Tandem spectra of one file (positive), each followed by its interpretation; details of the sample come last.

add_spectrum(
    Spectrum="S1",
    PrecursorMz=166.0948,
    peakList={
    83.0618: 296,
    84.0443: (355, "C4H6NO+ (C4H6N2 lost)"),
    85.0397: 178,
    123.0917: 167,
    124.0863: (7040, "C6H10N3+ (C2H2O lost)"),
    125.0818: 1209,
    148.0849: 279,
    149.0839: 143,
    149.1052: 157,
    166.0979: (9999, "precursor")
}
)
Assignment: Likely formula C8H11N3O ([M+H]+, ion C8H12N3O+). Eluted at 9.1 min.
Candidates for C8H11N3O [M+H]+, with the chance of each: CC(=O)Nc1ccc(C)c(N)n1 (in silico): 8%; CC(=O)Nc1cc(C)cc(N)n1 (in silico): 4%; CC(=O)Nc1nc(N)ccc1C (in silico): 3%; something else: 85%

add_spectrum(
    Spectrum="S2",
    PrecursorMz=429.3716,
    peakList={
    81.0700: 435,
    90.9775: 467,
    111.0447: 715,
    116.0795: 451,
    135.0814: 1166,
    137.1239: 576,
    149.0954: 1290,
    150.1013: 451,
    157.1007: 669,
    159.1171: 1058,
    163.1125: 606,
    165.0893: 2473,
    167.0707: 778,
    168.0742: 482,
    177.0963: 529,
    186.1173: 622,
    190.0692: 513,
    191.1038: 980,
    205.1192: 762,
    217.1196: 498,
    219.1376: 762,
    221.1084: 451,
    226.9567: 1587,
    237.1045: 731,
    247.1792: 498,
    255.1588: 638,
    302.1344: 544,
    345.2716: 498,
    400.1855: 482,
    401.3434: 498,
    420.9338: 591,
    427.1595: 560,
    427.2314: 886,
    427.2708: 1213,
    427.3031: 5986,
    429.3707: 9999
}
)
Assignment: Composition C29H49O2+; not identified further. This scan alone may not settle the call. Eluted at 9.1 min.

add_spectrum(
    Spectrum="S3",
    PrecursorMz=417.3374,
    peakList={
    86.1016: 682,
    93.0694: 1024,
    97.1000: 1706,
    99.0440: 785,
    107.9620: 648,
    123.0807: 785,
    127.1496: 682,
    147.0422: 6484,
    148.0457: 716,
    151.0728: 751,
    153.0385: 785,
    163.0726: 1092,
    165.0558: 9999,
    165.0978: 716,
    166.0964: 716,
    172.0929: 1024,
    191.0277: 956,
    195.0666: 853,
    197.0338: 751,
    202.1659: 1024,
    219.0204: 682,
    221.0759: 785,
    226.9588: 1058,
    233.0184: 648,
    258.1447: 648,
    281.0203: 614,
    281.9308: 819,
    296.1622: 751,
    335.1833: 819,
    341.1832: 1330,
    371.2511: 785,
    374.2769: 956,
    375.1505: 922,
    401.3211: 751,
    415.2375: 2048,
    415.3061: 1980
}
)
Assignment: Ion formula probably C27H45O3+. Some main peaks are unassigned, so the spectrum may be mixed. Eluted at 8.9 min.

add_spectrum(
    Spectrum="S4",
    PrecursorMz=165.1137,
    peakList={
    81.0400: 277,
    83.0627: 776,
    84.0472: 488,
    107.0612: 244,
    111.0814: 344,
    123.0933: 322,
    124.0866: (9999, "C6H10N3+ (C2H3N lost)"),
    125.0606: 477,
    125.0814: (898, "C5H9N4+ (C3H4 lost)"),
    126.0653: 244,
    136.1059: 322,
    147.9895: 310,
    148.0873: (1684, "C8H10N3+ (NH3 lost)"),
    149.0699: 399,
    163.0789: 333,
    165.1136: (7050, "precursor")
}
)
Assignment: Composition C8H13N4+; not identified further. This scan alone may not settle the call. Eluted at 9.2 min.

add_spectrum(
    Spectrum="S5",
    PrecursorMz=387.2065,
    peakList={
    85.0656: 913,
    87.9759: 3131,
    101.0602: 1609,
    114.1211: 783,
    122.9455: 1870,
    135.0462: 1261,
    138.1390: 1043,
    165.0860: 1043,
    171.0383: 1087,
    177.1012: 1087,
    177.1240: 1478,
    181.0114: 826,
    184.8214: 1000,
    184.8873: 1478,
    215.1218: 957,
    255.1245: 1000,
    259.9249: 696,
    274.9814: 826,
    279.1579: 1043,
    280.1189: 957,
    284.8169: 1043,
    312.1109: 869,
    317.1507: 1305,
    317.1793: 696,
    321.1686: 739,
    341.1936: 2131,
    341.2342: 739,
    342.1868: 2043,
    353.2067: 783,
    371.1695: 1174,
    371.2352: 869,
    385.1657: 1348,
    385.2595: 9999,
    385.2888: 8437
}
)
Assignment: Neutral losses: CH3NO to 342.1868. Small ions: 85.0656 C5H9O+. No formula scored well. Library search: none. Eluted at 9.0 min.

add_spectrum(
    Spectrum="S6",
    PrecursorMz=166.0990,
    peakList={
    83.0600: (350, "C4H7N2+ (C4H5NO lost)"),
    84.0451: (528, "C4H6NO+ (C4H6N2 lost)"),
    107.0635: 319,
    122.0763: 188,
    123.0817: 146,
    123.9798: 225,
    124.0861: (6884, "C6H10N3+ (C2H2O lost)"),
    125.0855: 972,
    148.0868: (1860, "C8H10N3+ (H2O lost)"),
    149.0804: 293,
    166.0979: (9999, "precursor")
}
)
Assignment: Ion formula probably C8H12N3O+. This scan alone may not settle the call. Eluted at 8.9 min.

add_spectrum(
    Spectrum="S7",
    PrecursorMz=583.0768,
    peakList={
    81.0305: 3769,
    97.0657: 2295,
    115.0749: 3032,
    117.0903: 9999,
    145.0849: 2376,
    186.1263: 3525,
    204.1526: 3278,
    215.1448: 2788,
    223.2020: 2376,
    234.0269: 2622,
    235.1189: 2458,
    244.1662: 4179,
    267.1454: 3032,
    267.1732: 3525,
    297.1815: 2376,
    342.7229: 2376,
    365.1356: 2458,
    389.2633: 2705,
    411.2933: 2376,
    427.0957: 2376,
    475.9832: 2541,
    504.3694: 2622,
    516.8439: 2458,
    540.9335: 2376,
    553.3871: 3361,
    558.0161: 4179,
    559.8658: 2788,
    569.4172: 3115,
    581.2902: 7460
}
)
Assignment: Likely inorganic or metal-containing ion. This scan alone may not settle the call. Eluted at 8.8 min.

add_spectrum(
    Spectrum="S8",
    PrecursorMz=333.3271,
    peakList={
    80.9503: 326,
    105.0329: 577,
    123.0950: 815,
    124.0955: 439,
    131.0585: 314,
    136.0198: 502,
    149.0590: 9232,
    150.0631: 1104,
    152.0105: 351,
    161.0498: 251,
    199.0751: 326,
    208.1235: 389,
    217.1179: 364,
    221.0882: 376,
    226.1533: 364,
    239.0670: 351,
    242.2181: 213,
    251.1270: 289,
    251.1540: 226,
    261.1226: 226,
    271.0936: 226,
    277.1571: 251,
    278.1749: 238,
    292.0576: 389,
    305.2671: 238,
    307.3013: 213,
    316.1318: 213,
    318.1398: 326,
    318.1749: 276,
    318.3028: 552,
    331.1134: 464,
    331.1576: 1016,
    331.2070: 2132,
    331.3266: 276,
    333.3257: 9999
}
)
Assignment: Ion formula probably C22H41N2+. This scan alone may not settle the call. Eluted at 9.1 min.

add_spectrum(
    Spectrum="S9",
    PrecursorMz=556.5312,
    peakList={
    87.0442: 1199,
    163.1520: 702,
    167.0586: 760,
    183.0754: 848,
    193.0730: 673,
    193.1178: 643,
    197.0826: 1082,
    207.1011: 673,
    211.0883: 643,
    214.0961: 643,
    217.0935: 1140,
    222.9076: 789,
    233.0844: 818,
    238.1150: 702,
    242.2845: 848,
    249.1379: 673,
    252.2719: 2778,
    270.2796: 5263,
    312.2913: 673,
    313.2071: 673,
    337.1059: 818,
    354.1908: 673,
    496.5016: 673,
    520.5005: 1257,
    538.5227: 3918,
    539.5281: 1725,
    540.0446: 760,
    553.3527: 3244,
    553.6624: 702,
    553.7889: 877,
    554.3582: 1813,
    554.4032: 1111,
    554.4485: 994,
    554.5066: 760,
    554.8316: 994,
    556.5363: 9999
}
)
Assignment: Neutral losses: H2O to 538.5227. Small ions: 87.0442 C4H7O2+. No formula scored well. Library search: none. Eluted at 9.2 min.

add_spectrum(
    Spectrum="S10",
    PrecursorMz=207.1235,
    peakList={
    83.0595: (795, "C4H7N2+"),
    84.0469: 1000,
    84.0608: 564,
    101.0606: 871,
    107.0615: (666, "C6H7N2+"),
    110.0719: (538, "C5H8N3+ (C5H7NO lost)"),
    121.0732: 743,
    124.0852: 1846,
    125.0666: 513,
    125.0847: 1128,
    126.0695: 513,
    135.0546: (564, "C7H7N2O+ (C3H8N2 lost)"),
    136.0558: 487,
    139.8234: 461,
    148.0523: 564,
    148.0858: (1948, "C8H10N3+ (C2H5NO lost)"),
    149.0682: 666,
    149.1346: 897,
    150.0552: 461,
    151.0831: 513,
    163.0755: 795,
    164.1217: 461,
    165.0915: 1461,
    165.1128: (5795, "C8H13N4+ (C2H2O lost)"),
    166.0967: (1846, "C8H12N3O+ (C2H3N lost)"),
    167.0953: 666,
    167.1170: 897,
    207.1255: (9999, "precursor")
}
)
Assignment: Ion formula probably C10H15N4O+. Eluted at 9.0 min.

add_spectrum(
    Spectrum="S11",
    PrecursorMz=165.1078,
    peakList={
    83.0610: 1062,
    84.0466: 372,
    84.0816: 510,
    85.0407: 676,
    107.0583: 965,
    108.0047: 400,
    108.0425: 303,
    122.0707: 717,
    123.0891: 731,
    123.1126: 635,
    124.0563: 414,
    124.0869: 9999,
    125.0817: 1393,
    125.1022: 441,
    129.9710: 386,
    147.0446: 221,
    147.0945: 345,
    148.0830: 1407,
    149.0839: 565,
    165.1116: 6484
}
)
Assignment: No formula scored well. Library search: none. Eluted at 8.9 min.

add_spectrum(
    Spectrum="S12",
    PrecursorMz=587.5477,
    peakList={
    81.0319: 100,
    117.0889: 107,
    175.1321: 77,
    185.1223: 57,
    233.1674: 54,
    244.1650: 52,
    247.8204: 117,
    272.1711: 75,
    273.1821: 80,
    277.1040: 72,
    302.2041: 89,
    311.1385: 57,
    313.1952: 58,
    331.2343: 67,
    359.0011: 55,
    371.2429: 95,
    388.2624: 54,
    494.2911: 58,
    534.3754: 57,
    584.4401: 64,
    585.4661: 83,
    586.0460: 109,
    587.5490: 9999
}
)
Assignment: Ion formula probably C36H72N2NaO2+. This ion alone may not settle the call. Eluted at 8.9 min.

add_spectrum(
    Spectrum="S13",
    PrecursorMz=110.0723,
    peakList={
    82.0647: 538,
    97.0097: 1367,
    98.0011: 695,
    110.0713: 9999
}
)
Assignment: Composition C5H8N3+; not identified further. This scan alone may not settle the call. Eluted at 9.1 min.

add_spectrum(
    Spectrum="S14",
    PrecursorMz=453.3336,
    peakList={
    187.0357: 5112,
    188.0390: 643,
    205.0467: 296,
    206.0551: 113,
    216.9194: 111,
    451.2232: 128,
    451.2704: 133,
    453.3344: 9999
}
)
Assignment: Ion formula probably C30H45O3+. This scan alone may not settle the call. Eluted at 9.1 min.

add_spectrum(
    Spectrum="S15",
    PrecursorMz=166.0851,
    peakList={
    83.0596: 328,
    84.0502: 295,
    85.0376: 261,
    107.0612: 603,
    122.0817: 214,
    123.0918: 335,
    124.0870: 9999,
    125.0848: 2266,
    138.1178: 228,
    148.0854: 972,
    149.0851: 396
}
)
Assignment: Ranked ion formulas (unconfirmed): C9H12NO2+ 0.33. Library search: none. Eluted at 9.1 min.

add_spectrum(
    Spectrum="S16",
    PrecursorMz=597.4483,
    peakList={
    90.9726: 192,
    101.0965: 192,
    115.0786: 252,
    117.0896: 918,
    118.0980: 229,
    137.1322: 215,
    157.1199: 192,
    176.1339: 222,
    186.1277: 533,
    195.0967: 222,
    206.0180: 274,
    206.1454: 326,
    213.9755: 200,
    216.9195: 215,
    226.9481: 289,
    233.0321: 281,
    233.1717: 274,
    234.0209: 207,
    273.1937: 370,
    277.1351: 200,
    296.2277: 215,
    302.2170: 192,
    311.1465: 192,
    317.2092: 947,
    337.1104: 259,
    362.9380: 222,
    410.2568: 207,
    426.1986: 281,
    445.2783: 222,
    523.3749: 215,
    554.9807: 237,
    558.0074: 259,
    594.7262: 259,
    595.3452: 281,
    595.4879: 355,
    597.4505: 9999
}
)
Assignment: Ion formula probably C36H62NaO5+. This ion alone may not settle the call. Eluted at 9.0 min.

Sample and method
Organism or sample type: Homo sapiens
Instrument: impact
Sample metadata: time: day 2; clinical group: healthy; extract: ethanol-water (9:1); method: C18 reverse phase, ESI positive, Maxis Impact HD; material: feces
Data set: Malawi Legume Study
Keywords: Stool, metabolomics
